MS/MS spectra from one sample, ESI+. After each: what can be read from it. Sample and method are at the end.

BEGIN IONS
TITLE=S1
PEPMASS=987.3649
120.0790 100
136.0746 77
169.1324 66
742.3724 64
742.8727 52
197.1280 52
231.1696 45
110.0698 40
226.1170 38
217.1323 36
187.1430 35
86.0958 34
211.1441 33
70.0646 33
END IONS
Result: Low-mass fragments fit 110.0698 C5H8N3+, 86.0958 C5H12N+, 70.0646 C4H8N+. Commonly read as 110.0698 (histidine immonium), 86.0958 (leucine or isoleucine immonium), 70.0646 (proline immonium), though other structures fit. Formula: undetermined. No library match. RT 320 s.

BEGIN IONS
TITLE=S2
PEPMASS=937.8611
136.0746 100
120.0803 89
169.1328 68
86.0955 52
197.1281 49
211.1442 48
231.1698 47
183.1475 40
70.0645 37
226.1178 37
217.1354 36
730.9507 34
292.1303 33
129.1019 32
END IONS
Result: Low-mass fragments fit 129.1019 C6H13N2O+, 120.0803 C8H10N+, 86.0955 C5H12N+, 70.0645 C4H8N+. Commonly read as 120.0803 (phenylalanine immonium), 86.0955 (leucine or isoleucine immonium), 70.0645 (proline immonium), though other structures fit. Formula: undetermined. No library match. RT 319 s.

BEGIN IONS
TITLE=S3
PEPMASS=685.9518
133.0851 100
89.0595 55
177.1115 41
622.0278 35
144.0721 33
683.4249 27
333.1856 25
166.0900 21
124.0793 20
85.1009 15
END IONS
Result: Low-mass fragments fit 89.0595 C4H9O2+, 85.1009 C6H13+. Commonly read as 89.0595 (polyethylene glycol unit), though other structures fit. Formula: undetermined. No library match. RT 457 s.

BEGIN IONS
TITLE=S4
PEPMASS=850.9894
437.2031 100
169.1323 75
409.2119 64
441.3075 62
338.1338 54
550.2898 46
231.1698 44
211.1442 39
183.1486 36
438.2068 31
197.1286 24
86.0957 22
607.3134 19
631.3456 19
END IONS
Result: Low-mass fragments fit 86.0957 C5H12N+. Commonly read as 86.0957 (leucine or isoleucine immonium), though other structures fit. Formula: undetermined. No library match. RT 307 s.

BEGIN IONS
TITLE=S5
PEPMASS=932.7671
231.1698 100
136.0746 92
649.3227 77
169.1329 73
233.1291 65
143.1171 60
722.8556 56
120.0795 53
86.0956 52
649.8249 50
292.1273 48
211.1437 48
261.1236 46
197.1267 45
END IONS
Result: Low-mass fragments fit 169.1329 C9H17N2O+, 120.0795 C8H10N+, 86.0956 C5H12N+. Commonly read as 120.0795 (phenylalanine immonium), 86.0956 (leucine or isoleucine immonium), though other structures fit. Formula: undetermined. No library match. RT 319 s.

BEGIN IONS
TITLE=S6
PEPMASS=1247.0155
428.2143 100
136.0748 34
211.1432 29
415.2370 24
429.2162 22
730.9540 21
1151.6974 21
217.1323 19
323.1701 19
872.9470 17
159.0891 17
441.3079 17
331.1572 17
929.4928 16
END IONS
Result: Formula: undetermined. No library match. RT 312 s.

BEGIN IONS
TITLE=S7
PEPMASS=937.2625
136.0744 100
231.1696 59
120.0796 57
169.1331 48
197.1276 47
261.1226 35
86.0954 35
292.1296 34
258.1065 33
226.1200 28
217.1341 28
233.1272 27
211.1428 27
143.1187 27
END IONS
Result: Low-mass fragments fit 169.1331 C9H17N2O+, 120.0796 C8H10N+, 86.0954 C5H12N+. Commonly read as 120.0796 (phenylalanine immonium), 86.0954 (leucine or isoleucine immonium), though other structures fit. Formula: undetermined. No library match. RT 319 s.

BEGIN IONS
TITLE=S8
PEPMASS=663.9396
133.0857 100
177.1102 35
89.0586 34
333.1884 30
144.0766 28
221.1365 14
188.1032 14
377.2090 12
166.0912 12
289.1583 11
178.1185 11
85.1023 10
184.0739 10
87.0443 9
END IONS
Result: Low-mass fragments fit 133.0857 C6H13O3+, 89.0586 C4H9O2+, 87.0443 C4H7O2+. Commonly read as 133.0857 (polyethylene glycol unit), 89.0586 (polyethylene glycol unit), though other structures fit. Formula: undetermined. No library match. RT 457 s.

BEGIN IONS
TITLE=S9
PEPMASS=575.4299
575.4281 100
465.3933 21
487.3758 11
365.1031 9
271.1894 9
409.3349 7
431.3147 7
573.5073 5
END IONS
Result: Likely formula C33H60O6 ([M+Na]+, ion C33H60NaO6+). A better scan would help confirm this. RT 677 s.
Peak assignments: 575.4281 precursor; 465.3933 C29H53O4+; 271.1894 C15H27O4+

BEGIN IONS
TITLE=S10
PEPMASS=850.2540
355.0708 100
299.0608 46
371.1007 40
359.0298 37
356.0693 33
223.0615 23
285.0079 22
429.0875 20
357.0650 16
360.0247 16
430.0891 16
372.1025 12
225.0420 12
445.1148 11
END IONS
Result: Likely siloxane background ion. RT 654 s.

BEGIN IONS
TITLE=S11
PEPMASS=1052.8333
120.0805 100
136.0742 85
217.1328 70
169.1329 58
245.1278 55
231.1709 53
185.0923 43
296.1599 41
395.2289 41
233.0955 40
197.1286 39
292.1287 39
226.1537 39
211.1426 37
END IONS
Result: Low-mass fragments fit 169.1329 C9H17N2O+, 120.0805 C8H10N+. Commonly read as 120.0805 (phenylalanine immonium), though other structures fit. Formula: undetermined. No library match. RT 323 s.

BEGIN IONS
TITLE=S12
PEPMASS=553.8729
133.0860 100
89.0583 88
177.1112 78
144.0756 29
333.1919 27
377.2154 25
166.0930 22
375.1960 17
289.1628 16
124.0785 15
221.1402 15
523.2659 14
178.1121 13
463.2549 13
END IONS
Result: Low-mass fragments fit 144.0756 C5H10N3O2+, 133.0860 C6H13O3+. Commonly read as 133.0860 (polyethylene glycol unit), though other structures fit. Formula: undetermined. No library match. RT 460 s.

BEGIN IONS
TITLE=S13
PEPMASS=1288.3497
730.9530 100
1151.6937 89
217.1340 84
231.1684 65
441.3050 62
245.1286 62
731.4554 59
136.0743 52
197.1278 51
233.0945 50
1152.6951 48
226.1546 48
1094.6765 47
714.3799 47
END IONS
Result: Formula: undetermined. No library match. RT 324 s.

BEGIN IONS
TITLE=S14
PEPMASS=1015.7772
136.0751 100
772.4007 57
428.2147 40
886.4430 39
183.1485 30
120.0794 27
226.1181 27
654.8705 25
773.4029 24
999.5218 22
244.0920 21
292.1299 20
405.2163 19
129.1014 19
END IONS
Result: Low-mass fragments fit 136.0751 C8H10NO+, 120.0794 C8H10N+. Commonly read as 136.0751 (tyrosine immonium), 120.0794 (phenylalanine immonium), though other structures fit. Formula: undetermined. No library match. RT 308 s.

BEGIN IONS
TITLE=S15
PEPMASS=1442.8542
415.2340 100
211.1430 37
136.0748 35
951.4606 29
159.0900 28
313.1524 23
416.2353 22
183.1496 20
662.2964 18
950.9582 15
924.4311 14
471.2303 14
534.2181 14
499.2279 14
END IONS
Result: Low-mass fragments fit 159.0900 C10H11N2+. Commonly read as 159.0900 (tryptophan immonium), though other structures fit. Formula: undetermined. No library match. RT 316 s.

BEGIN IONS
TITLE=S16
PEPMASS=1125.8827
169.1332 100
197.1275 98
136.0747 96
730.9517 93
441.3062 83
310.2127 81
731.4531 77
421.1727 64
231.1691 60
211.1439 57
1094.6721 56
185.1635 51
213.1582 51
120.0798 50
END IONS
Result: Low-mass fragments fit 169.1332 C9H17N2O+, 120.0798 C8H10N+. Commonly read as 120.0798 (phenylalanine immonium), though other structures fit. Formula: undetermined. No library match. RT 305 s.

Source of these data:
Source given for the study: food metagenome
Instrument: maXis
Study design: Food and beverage samples (tea, coffee, tomato, meat, milk and yogurt) were profiled by untargeted LC-MS/MS as part of a FoodOmics class project. The design is mainly a survey of food types, with some time-course tomato samples.
Extract: ethanol
Material: yogurt
Method: C18 reversed-phase UHPLC, maXis Impact, positive mode
Project: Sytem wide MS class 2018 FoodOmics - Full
